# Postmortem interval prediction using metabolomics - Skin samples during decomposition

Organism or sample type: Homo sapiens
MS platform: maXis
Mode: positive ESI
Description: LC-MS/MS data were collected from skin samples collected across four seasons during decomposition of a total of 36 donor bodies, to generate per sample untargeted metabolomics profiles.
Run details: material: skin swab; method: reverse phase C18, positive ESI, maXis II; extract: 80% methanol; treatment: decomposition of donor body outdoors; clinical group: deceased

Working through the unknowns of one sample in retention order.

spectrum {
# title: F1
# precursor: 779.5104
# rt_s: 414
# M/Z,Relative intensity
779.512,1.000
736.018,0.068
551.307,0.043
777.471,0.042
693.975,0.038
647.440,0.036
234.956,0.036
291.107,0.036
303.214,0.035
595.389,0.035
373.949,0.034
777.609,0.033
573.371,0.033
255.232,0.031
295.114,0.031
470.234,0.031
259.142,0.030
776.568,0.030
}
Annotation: Tentative composition C38H76NaO14+. Another ion of the same compound would help confirm this.

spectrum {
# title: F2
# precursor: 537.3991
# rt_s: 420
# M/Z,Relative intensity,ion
255.233,1.000,C16H31O2+
256.236,0.223,
535.355,0.214,
535.319,0.176,
255.157,0.154,C14H23O4+
132.103,0.113,
275.212,0.111,
519.366,0.111,
226.133,0.100,
325.208,0.097,
227.176,0.093,
535.425,0.085,
125.026,0.080,
319.247,0.080,C17H35O5+
309.182,0.078,
143.080,0.072,
239.159,0.072,
255.076,0.072,
}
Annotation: Tentative composition C28H57O9+. Another ion of the same compound would help confirm this. (p = 0.69)

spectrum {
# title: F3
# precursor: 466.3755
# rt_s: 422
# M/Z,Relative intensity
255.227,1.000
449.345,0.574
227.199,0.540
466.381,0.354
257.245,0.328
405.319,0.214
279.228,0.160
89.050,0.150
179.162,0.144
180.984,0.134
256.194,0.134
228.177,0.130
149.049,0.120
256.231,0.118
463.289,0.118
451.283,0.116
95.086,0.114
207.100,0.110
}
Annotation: Tentative composition C24H52NO7+. Another ion of the same compound would help confirm this.

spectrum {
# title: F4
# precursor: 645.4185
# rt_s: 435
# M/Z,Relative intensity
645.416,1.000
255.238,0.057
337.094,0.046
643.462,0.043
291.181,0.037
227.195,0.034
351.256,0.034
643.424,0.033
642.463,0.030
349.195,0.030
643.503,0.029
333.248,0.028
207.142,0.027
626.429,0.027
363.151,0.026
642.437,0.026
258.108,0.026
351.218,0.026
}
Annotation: Tentative composition C32H62NaO11+. Another ion of the same compound would help confirm this.

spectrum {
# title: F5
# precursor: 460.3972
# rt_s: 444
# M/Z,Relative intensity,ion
310.308,1.000,C20H40NO+ loss of C6H14O4
460.393,0.477,
311.313,0.372,
283.262,0.293,C18H35O2+ loss of C8H19NO3
133.084,0.134,
194.137,0.096,C8H20NO4+
284.260,0.091,C17H34NO2+ loss of C9H20O3
177.100,0.049,
}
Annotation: [M+H]+ of C26H53NO5; a weak lead is CCCCCCCCCCCCCCCCCC(=O)NCCOCCOCCOCCO or something close to it. Likely class: Carboxylic acids and derivatives. (p = 0.56).
Candidates for C26H53NO5 [M+H]+, with the chance of each: CCCCCCCCCCCCCCCCCC(=O)NCCOCCOCCOCCO, p=0.56 | other, p=0.44

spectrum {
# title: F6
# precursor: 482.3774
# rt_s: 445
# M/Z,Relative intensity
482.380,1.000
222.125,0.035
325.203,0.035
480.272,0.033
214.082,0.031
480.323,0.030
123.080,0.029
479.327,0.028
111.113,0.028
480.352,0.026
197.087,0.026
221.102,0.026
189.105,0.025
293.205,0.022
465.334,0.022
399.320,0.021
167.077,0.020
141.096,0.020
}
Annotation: Ion formula C26H53NNaO5+; adduct and structure open. Another ion of the same compound would help confirm this.

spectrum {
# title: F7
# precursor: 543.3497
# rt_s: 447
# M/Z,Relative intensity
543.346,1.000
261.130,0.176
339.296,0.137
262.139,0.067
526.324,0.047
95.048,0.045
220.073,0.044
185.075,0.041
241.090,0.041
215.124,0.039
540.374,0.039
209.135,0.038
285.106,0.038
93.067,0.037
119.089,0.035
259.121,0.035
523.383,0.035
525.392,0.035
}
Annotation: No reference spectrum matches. No formula scored well. Neutral losses: NH3 to 526.324.

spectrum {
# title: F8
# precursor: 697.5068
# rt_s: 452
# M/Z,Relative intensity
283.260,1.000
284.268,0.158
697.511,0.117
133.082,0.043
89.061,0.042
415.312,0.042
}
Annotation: Tentative composition C36H73O12+. Another ion of the same compound would help confirm this. Some main peaks are unassigned, so the spectrum may be mixed.

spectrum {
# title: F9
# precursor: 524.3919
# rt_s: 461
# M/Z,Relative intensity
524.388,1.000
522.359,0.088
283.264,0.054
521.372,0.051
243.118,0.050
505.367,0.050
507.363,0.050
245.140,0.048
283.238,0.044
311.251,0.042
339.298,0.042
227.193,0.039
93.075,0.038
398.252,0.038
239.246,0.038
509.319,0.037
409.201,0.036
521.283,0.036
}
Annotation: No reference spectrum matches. No formula scored well. Neutral losses: NH3 to 507.363.

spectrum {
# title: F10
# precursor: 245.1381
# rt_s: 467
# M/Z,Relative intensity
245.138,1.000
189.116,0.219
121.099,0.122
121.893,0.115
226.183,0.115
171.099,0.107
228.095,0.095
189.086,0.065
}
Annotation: Tentative composition C12H21O5+. A better scan would help confirm this.

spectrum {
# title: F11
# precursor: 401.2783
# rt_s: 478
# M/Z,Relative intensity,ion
401.276,1.000,C19H37N4O5+ precursor
383.332,0.304,
399.284,0.090,
384.310,0.088,
239.182,0.078,
261.125,0.078,
247.236,0.069,C13H31N2O2+ loss of C6H6N2O3
365.320,0.065,
207.209,0.062,C15H27+ loss of C4H10N4O5
177.122,0.060,C7H17N2O3+
169.098,0.057,C8H13N2O2+
163.109,0.053,C6H15N2O3+
193.198,0.049,
95.012,0.047,
323.272,0.046,
163.082,0.043,C4H11N4O3+
205.155,0.043,C9H21N2O3+ loss of C10H16N2O2
197.118,0.042,C11H17O3+
}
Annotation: Tentative composition C19H37N4O5+. This spectrum alone may not be enough to confirm it. (p = 0.56)

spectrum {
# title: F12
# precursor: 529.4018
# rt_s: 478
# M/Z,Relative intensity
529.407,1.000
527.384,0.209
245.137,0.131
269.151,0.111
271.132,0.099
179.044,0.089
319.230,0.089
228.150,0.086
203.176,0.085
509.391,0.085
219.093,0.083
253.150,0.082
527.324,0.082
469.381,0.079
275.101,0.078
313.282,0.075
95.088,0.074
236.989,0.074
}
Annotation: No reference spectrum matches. No formula scored well. Neutral losses: C2H4O2 to 469.381.

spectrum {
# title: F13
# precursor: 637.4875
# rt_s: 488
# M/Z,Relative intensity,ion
311.293,1.000,C20H39O2+
312.292,0.179,
637.489,0.140,C34H69O10+ precursor
133.087,0.045,
}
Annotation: [M+H]+ of C34H68O10; a weak lead is CCCCCCCCCCCCCCCCCC(=O)OCCOCCOCCOCCOCCOCCOCCOCCO or something close to it. Likely class: Fatty Acyls. (p = 0.64).
Candidates for C34H68O10 [M+H]+, with the chance of each: CCCCCCCCCCCCCCCCCC(=O)OCCOCCOCCOCCOCCOCCOCCOCCO, p=0.64 | other, p=0.36

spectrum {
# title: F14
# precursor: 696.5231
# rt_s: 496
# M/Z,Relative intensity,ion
171.139,1.000,C10H19O2+
227.202,0.927,C14H27O2+
696.525,0.892,C36H74NO11+ precursor
227.129,0.369,C12H19O4+
509.388,0.325,
693.461,0.271,
199.165,0.267,
311.301,0.256,
677.473,0.227,
694.454,0.227,
419.247,0.212,
537.307,0.208,
679.452,0.204,
413.227,0.156,
228.210,0.154,
89.059,0.150,C4H9O2+
99.081,0.150,C6H11O+
218.990,0.150,
}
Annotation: Ion formula C36H74NO11+; adduct and structure open. Likely class: Fatty Acyls. A better scan would help confirm this. (p = 0.94)

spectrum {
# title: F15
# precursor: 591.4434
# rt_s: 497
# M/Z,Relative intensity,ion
171.138,1.000,C10H19O2+
227.201,0.879,C14H27O2+
228.205,0.141,
172.140,0.112,
199.169,0.102,C12H23O2+
}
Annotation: [M+H]+ of C32H62O9; probably CCCCCCCCCCCC(=O)OCCOCCOCCOCCOCCOCCOC(=O)CCCCCCC or a near isomer. (p = 0.73).
Candidates for C32H62O9 [M+H]+, with the chance of each: CCCCCCCCCCCC(=O)OCCOCCOCCOCCOCCOCCOC(=O)CCCCCCC, p=0.73 | CCCCCCCCCCCC(=O)OCCOCCOCCOCCOCCOCCOC(=O)C(CC)CCCC, p=0.03 | other, p=0.24
